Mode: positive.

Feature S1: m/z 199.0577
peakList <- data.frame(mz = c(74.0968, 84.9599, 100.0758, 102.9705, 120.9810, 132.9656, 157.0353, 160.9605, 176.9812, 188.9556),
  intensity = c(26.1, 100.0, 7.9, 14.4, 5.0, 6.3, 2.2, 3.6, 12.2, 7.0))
Tentative composition C7H12NaO5+. This ion alone may not settle the call. Much of the strong signal is not assigned to this ion. It comes off at 0.2 min.

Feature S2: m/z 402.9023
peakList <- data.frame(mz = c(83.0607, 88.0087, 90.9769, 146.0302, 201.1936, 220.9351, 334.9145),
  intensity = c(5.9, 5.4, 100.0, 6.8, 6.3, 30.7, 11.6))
Likely inorganic or metal-containing ion. (p = 0.80). It comes off at 0.2 min.

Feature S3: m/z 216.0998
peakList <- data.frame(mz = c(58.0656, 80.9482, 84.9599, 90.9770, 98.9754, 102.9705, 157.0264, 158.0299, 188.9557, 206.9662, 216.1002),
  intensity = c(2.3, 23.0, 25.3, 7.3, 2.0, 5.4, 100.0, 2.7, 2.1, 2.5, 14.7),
  ion = c(NA, NA, NA, NA, NA, NA, "C8H6NaO2+", NA, NA, NA, "C11H15NNaO2+ (precursor)"))
Tentative composition C11H15NNaO2+. This ion alone may not settle the call. (p = 0.89). It comes off at 0.2 min.

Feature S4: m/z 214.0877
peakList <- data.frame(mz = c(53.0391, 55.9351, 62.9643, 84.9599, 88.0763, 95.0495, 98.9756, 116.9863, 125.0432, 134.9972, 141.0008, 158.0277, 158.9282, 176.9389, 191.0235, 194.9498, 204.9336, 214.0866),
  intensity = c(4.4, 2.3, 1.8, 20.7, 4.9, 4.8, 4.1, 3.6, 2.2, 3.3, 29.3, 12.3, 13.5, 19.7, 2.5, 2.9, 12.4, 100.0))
Fragments with one fitting formula: 95.0495 C6H7O+, 88.0763 C4H10NO+, 53.0391 C4H5+. Formula: undetermined. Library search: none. It comes off at 0.8 min.

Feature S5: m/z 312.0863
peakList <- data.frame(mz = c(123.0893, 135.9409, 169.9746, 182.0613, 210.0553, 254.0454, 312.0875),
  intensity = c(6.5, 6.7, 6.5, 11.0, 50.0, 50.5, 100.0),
  ion = c(NA, NA, NA, "C12H8NO+", "C13H8NO2+", "C14H8NO4+", "C17H14NO5+ (precursor)"))
Tentative composition C17H14NO5+. (p = 0.62). It comes off at 1.0 min.
Chance of each structure for C17H13NO5 [M+H]+: 0.13 CC1(C)OC(=O)C(=Cc2cc3[nH]c4ccccc4c3o2)C(=O)O1 (in silico); 0.87 other

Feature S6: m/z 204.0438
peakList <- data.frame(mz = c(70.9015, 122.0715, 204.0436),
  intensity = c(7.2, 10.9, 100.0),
  ion = c(NA, "C6H8N3+", "C6H10N3O3S+ (precursor)"))
C6H10N3O3S+; most likely C6H9N3O3S as [M+H]+. No structure assigned. A better scan would help confirm this. (p = 0.80). It comes off at 2.2 min.
Chance of each structure for C6H9N3O3S [M+H]+: 0.05 (4-amino-2-methylpyrimidin-5-yl)methanesulfonic acid, Cc1ncc(CS(=O)(=O)O)c(N)n1; 0.05 (4,6-dimethylpyrimidin-2-yl)sulfamic acid, Cc1cc(C)nc(NS(=O)(=O)O)n1; 0.90 other

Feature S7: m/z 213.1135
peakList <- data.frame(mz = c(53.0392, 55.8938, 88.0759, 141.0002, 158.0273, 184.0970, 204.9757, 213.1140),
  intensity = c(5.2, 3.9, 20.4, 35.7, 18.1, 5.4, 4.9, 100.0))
Fragments with one fitting formula: 53.0392 C4H5+. Formula: undetermined. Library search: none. It comes off at 2.2 min.

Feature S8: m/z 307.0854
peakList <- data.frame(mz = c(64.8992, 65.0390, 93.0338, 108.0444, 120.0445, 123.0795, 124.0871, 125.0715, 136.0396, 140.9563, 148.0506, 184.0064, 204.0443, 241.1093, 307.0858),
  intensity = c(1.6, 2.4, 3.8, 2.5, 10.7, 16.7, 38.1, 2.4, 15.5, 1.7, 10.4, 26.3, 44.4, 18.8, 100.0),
  ion = c(NA, "C5H5+", "C6H5O+", "C6H6NO+", "C7H6NO+", "C6H9N3+•", "C6H10N3+", "C6H9N2O+", "C7H6NO2+", NA, "C7H6N3O+", "C7H6NO3S+", "C6H10N3O3S+", "C13H13N4O+", "C13H15N4O3S+ (precursor)"))
[M+H]+ of C13H14N4O3S, probably Cc1cc(C)nc(NS(=O)(=O)c2ccc(NC=O)cc2)n1. Likely class: Benzene and substituted derivatives. (p = 0.73). It comes off at 2.3 min.
Chance of each structure for C13H14N4O3S [M+H]+: 0.73 Cc1cc(C)nc(NS(=O)(=O)c2ccc(NC=O)cc2)n1; 0.27 other

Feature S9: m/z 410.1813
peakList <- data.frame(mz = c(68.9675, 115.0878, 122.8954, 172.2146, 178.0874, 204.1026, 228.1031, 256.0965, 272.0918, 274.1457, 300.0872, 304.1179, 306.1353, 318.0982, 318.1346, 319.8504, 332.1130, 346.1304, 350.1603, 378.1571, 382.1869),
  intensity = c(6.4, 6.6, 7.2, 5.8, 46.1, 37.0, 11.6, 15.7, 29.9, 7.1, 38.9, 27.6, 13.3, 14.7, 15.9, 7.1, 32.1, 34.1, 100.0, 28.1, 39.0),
  ion = c(NA, NA, NA, NA, "C10H12NO2+", "C12H14NO2+", "C14H14NO2+", NA, NA, NA, NA, "C16H18NO5+", "C16H20NO5+", NA, "C17H20NO5+", NA, "C17H18NO6+", "C18H20NO6+", "C18H24NO6+", "C19H24NO7+", "C19H28NO7+"))
C20H28NO8+; most likely C20H27NO8 as [M+H]+. No structure assigned. (p = 0.82). It comes off at 3.8 min.

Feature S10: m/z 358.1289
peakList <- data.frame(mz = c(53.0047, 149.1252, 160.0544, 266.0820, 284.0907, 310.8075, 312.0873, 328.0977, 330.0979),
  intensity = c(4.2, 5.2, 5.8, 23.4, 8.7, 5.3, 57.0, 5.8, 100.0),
  ion = c(NA, NA, NA, "C16H12NO3+", NA, NA, "C17H14NO5+", NA, "C17H16NO6+"))
C19H20NO6+; most likely C19H19NO6 as [M+H]+. No structure assigned. (p = 0.86). It comes off at 4.2 min.
Chance of each structure for C19H19NO6 [M+H]+: 0.10 CCOC(=O)c1cn2c(cc1=O)-c1cc3c(cc1CC2)OCC(O)CO3; 0.90 other

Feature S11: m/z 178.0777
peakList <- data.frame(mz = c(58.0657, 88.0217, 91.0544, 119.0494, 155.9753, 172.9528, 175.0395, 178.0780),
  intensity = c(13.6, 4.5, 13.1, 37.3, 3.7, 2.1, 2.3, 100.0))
Formula: undetermined. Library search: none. It comes off at 4.2 min.

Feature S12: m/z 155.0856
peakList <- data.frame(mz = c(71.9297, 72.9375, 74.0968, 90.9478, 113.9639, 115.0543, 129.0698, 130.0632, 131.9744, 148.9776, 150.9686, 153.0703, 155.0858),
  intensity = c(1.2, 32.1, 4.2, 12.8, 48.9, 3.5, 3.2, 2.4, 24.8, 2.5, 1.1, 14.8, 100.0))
Tentative composition C12H11+. Possibly formed in the source. Much of the strong signal is not assigned to this ion. It comes off at 4.3 min.

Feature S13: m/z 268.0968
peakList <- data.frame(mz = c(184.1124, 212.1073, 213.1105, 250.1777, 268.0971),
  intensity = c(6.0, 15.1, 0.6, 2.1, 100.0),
  ion = c("C13H14N+", "C14H14NO+", NA, NA, "C16H14NO3+ (precursor)"))
Tentative composition C16H14NO3+. Likely class: Coumarins and derivatives. (p = 0.86). It comes off at 4.8 min.
Chance of each structure for C16H15NO4 [M+H-H2O]+: 0.30 Coumarin 343, O=C(O)c1cc2cc3c4c(c2oc1=O)CCCN4CCC3; 0.70 other

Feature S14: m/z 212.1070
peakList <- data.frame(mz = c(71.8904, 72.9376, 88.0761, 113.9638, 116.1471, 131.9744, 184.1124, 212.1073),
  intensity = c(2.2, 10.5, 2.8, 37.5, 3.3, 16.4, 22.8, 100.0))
C14H14NO+; most likely C14H13NO as [M+H]+. No structure assigned. It comes off at 5.2 min.

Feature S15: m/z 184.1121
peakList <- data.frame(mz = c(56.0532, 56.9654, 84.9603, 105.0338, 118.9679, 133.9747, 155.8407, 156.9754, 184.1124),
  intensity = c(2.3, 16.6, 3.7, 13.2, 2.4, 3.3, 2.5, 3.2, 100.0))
Tentative composition C13H14N+. Possibly formed in the source. It comes off at 5.3 min.

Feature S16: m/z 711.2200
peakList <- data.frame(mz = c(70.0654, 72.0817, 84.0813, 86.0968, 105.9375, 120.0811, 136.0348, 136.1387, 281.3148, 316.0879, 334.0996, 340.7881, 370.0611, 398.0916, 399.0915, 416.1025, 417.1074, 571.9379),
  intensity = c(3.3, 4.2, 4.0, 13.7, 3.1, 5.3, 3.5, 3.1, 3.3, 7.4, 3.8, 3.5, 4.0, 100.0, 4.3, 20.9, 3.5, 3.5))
Fragments with one fitting formula: 120.0811 C8H10N+, 86.0968 C5H12N+. Formula: undetermined. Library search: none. It comes off at 5.3 min.

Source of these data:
Organism: Mus musculus
Mass spectrometer: Q Exactive
Preparation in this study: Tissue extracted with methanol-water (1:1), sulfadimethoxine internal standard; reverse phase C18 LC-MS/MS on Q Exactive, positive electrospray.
Run type: standard
Extract: methanol-water (1:1)
Method: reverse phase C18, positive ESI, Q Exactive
Project: ABX 3D Mouse Plates 1-16
Tags: 3DMouse
Repository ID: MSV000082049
